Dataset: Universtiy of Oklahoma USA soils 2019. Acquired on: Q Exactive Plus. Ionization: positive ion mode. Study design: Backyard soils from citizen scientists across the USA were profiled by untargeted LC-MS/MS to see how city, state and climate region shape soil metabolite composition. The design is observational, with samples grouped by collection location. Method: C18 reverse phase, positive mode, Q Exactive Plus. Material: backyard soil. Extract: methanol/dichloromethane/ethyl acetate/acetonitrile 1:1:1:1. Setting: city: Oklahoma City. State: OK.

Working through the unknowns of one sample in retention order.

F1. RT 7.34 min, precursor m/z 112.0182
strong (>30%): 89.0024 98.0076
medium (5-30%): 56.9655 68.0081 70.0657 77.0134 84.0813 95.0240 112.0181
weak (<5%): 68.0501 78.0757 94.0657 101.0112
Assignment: No annotation.

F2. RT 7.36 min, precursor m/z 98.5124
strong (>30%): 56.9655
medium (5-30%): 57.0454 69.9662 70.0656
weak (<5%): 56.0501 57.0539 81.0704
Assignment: No confident match or formula.

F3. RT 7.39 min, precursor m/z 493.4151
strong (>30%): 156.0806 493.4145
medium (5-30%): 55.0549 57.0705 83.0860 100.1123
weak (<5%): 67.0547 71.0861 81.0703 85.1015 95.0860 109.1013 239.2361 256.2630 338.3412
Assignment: Ion C33H53N2O+, likely [M]+ of C33H53N2O; structure open. Likely class: Pyridines and derivatives.
Peak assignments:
m/z 55.0549 C4H7+
m/z 57.0705 C4H9+
m/z 71.0861 C5H11+
m/z 83.0860 C6H11+
m/z 85.1015 C6H13+
m/z 95.0860 C7H11+
m/z 100.1123 C6H14N+
m/z 156.0806 C11H10N+
m/z 256.2630 C16H34NO+
m/z 338.3412 C22H44NO+
m/z 493.4145 precursor

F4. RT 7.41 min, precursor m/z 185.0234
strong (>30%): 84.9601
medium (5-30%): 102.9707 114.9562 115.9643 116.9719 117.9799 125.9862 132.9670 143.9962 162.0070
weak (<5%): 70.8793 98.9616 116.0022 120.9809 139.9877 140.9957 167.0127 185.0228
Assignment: Reads as inorganic or metal-containing ion.

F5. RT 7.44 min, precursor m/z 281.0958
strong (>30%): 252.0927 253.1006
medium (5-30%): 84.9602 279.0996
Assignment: Best ion formula, uncertain: C21H13O+.
Ranked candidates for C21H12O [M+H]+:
O=C1c2ccccc2-c2cc3ccccc3c3cccc1c23: 0.07
perylene-3-carbaldehyde, O=Cc1ccc2c3cccc4cccc(c5cccc1c52)c43: 0.05
other: 0.88
Peak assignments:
m/z 252.0927 C20H12+•
m/z 253.1006 C20H13+ (CO lost)

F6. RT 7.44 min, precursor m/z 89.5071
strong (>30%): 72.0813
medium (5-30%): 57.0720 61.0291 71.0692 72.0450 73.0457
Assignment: Not annotated.

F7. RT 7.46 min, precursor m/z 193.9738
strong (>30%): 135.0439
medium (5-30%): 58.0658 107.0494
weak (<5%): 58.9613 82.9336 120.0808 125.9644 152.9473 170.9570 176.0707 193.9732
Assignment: No annotation.

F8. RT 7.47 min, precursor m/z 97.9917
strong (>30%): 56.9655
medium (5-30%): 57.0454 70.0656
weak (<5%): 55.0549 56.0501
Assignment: Reads as inorganic or metal-containing ion. This scan alone may not settle the call.
